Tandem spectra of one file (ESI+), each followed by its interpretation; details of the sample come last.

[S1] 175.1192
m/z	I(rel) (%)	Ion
175.1203	100	C6H15N4O2+ precursor
158.0927	30	C6H12N3O2+ (NH3 lost)
151.9387	26
147.1167	6
147.0809	6
133.9276	6
133.1013	4
130.0976	32	C5H12N3O+ (CH3NO lost)
119.0861	14
116.0709	73	C5H10NO2+ (CH5N3 lost)
112.0871	9	C5H10N3+ (CH5NO2 lost)
97.0655	6
95.0859	6
93.0704	12
92.9009	7
91.0547	5
85.0291	6	C4H5O2+ (C2H10N4 lost)
80.9485	25
Assignment: Ion C6H15N4O2+, likely [M+H]+ of C6H14N4O2; structure open. (p = 0.89). Elutes at 35 s.
Ranked candidates for C6H14N4O2 [M+H]+: Arginine, NC(N)=NCCCC(N)C(=O)O: 0.34 | something else: 0.66

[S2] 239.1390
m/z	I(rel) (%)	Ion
239.1398	100	C12H19N2O3+ precursor
222.1124	12	C12H16NO3+ (NH3 lost)
221.1310	17
203.1069	4
194.1178	13	C11H16NO2+ (CH3NO lost)
180.1020	4	C10H14NO2+ (C2H5NO lost)
179.1047	5
178.1230	5	C11H16NO+ (CH3NO2 lost)
176.1070	6	C11H14NO+ (CH5NO2 lost)
175.1117	6
161.0965	9	C11H13O+ (CH6N2O2 lost)
153.0660	7	C7H9N2O2+ (C5H10O lost)
133.1013	6
124.0760	5	C7H10NO+
123.0808	8
110.0603	4	C6H8NO+
107.0859	4	C8H11+
89.0604	9
Assignment: Ion formula C12H19N2O3+; adduct and structure open. (p = 0.99). Elutes at 174 s.

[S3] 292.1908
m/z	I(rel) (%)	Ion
292.1911	100	C17H26NO3+ precursor
275.1395	4
275.1089	2
274.1808	4	C17H24NO2+ (H2O lost)
274.1454	6
274.1101	1
256.1354	1
248.1653	1	C15H22NO2+ (C2H4O lost)
247.1442	2
247.1104	2
246.1850	3
246.1505	1	C15H20NO2+ (C2H6O lost)
239.1280	1
232.1339	1	C14H18NO2+ (C3H8O lost)
202.1228	1	C13H16NO+ (C4H10O2 lost)
124.0760	2	C7H10NO+
119.0858	1	C9H11+
110.0604	1	C6H8NO+
Assignment: Ion formula C17H26NO3+; adduct and structure open. (p = 0.91). Elutes at 204 s.

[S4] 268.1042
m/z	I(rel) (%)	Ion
268.1021	10	C10H14N5O4+ precursor
136.0620	100	C5H6N5+ protonated adenine
124.0396	3
Assignment: Likely Adenosine, Nc1ncnc2c1ncn2C1OC(CO)C(O)C1O (C10H13N5O4, [M+H]+). (p = 0.81). Elutes at 53 s.
Ranked candidates for C10H13N5O4 [M+H]+: Adenosine, Nc1ncnc2c1ncn2C1OC(CO)C(O)C1O: 0.81 | something else: 0.19

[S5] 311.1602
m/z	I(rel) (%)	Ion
311.1606	100	C15H23N2O5+ precursor
294.1334	11
293.1500	12	C15H21N2O4+ (H2O lost)
293.1128	3
276.1241	4	C15H18NO4+ (H2O + NH3 lost)
275.1356	4
266.1407	5
265.1560	3	C14H21N2O3+ (CH2O2 lost)
248.1291	4	C14H18NO3+ (CH5NO2 lost)
247.1439	4	C14H19N2O2+ (CH2O2 + H2O lost)
234.1117	3
206.1175	5	C12H16NO2+
187.1120	3	C13H15O+
159.1173	3
138.0914	3	C8H12NO+
136.0758	5	C8H10NO+
124.0760	6	C7H10NO+
110.0606	3	C6H8NO+
Assignment: Best ion formula, uncertain: C15H23N2O5+. (p = 0.89). Elutes at 195 s.

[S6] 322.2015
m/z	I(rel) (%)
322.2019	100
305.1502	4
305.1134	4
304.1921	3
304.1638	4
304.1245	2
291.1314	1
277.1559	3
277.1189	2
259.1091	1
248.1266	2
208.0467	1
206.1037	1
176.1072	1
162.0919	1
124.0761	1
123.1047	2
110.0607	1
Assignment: Best ion formula, uncertain: C18H28NO4+. Elutes at 149 s.

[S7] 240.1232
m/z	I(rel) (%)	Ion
240.1234	36	C12H18NO4+ precursor
222.1468	4
195.1250	5
182.0814	100	C9H12NO3+ (C3H6O lost)
181.0971	7
164.0707	19	C9H10NO2+ (C3H8O2 lost)
155.0342	5	C7H7O4+ (C5H11N lost)
136.0756	3
89.0603	5	C4H9O2+
85.0290	3
Assignment: Ion C12H18NO4+, likely [M+H]+ of C12H17NO4; structure open. (p = 0.78). Elutes at 56 s.

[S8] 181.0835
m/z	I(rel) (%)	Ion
181.0852	36	C8H14NaO3+ precursor
163.1122	19
163.0758	15
157.9349	47
139.9241	49
139.0755	13	C8H11O2+ (H3NaO lost)
135.1172	15
135.0813	19
125.0602	10	C7H9O2+ (CH5NaO lost)
123.0807	100
123.0420	35	C5H8NaO2+ (C3H6O lost)
121.1015	56
121.0652	22	C8H9O+ (H5NaO2 lost)
107.0860	34	C8H11+ (H3NaO3 lost)
98.8981	18
95.0861	13	C7H11+ (CH3NaO3 lost)
93.0705	25	C7H9+ (CH5NaO3 lost)
79.0550	9	C6H7+
Assignment: Best ion formula, uncertain: C8H14NaO3+. This ion alone may not settle the call. (p = 0.79). Elutes at 35 s.

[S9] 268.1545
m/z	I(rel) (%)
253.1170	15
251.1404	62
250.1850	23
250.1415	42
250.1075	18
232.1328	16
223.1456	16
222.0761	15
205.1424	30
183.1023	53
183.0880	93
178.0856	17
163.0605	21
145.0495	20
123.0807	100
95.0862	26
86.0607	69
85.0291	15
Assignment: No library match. Formula: undetermined. Small ions: 95.0862 C7H11+, 86.0607 C4H8NO+, 85.0291 C4H5O2+. Elutes at 224 s.

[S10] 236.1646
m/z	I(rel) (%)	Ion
236.1652	100	C14H22NO2+ precursor
218.1538	4	C14H20NO+ (H2O lost)
218.1182	5
204.0865	7
190.1231	3	C12H16NO+ (C2H6O lost)
186.0760	7
182.0816	3
168.0651	6
144.0656	14
141.0550	3
140.0708	3	C7H10NO2+ (C7H12 lost)
138.0550	30	C7H8NO2+ (C7H14 lost)
126.0551	19	C6H8NO2+
111.0445	4	C6H7O2+
98.0606	5	C5H8NO+
97.0289	4	C5H5O2+
96.0450	4	C5H6NO+
84.0451	6	C4H6NO+
Assignment: Ion C14H22NO2+, likely [M+H]+ of C14H21NO2; structure open. (p = 0.85). Elutes at 45 s.

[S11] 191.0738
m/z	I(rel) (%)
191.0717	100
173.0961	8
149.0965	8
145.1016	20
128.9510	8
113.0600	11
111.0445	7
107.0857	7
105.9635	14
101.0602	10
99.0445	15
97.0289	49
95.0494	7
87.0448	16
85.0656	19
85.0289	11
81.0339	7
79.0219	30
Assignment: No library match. Formula: undetermined. Small ions: 113.0600 C6H9O2+, 101.0602 C5H9O2+, 99.0445 C5H7O2+, 87.0448 C4H7O2+, 85.0656 C5H9O+, 85.0289 C4H5O2+. Elutes at 44 s.

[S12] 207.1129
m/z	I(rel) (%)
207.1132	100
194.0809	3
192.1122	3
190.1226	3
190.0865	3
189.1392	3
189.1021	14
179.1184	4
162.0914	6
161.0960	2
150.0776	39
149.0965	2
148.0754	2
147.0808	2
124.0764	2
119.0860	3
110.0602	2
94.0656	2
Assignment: Best ion formula, uncertain: C11H15N2O2+. May be an in-source fragment. Elutes at 161 s.

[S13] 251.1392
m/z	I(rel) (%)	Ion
251.1413	100	C13H19N2O3+ precursor
233.1298	15	C13H17N2O2+ (H2O lost)
233.0919	6
206.1187	5	C12H16NO2+ (CH3NO lost)
191.1073	5	C12H15O2+ (CH4N2O lost)
176.1076	4	C11H14NO+ (C2H5NO2 lost)
174.0765	5
159.1175	4
156.0654	7	C7H10NO3+ (C6H9N lost)
149.0967	5	C10H13O+
145.1017	5
135.0806	3	C9H11O+
123.0811	8
119.0862	3	C9H11+
111.0445	3	C6H7O2+
109.1016	4	C8H13+
107.0861	3	C8H11+
93.0705	3	C7H9+
Assignment: Best ion formula, uncertain: C13H19N2O3+. (p = 0.85). Elutes at 57 s.
Ranked candidates for C13H18N2O3 [M+H]+: Heptabarb, CCC1(C2=CCCCCC2)C(=O)NC(=O)NC1=O: 0.50 | something else: 0.50

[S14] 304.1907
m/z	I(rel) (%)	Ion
304.1918	100	C18H26NO3+ precursor
287.1406	5
287.1085	1
286.1817	4	C18H24NO2+ (H2O lost)
286.1470	4
286.1131	1
269.1388	2
269.1008	1
260.1669	1
259.1446	1
251.1286	3
205.1238	1	C13H17O2+ (C5H9NO lost)
127.0760	2	C7H11O2+
123.0806	2
121.1017	1
109.0652	2	C7H9O+
95.0861	1	C7H11+
95.0498	1	C6H7O+
Assignment: Best ion formula, uncertain: C18H26NO3+. (p = 0.81). Elutes at 213 s.

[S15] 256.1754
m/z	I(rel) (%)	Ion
239.1491	77	C10H23O6+ (NH3 lost)
239.0564	5
232.9280	6
211.1080	4
195.1229	6	C8H19O5+ (*OCCOCCOCCOCCO)
177.1127	10	C8H17O4+ (*CCOCCOCCOCCO)
177.0981	5
160.0718	4
151.0968	7	C6H15O4+ (*OCCOCCOCCO)
133.0862	69
107.0709	3
89.0603	100	C4H9O2+ (*CCOCCO)
Assignment: Likely pentaethylene glycol, OCCOCCOCCOCCOCCO (C10H22O6, [M+NH4]+). (p = 0.90). Elutes at 113 s.
Ranked candidates for C10H22O6 [M+NH4]+: pentaethylene glycol, OCCOCCOCCOCCOCCO: 0.90 | something else: 0.10

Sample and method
Source given for the study: environmental samples
Instrument: Q Exactive
Run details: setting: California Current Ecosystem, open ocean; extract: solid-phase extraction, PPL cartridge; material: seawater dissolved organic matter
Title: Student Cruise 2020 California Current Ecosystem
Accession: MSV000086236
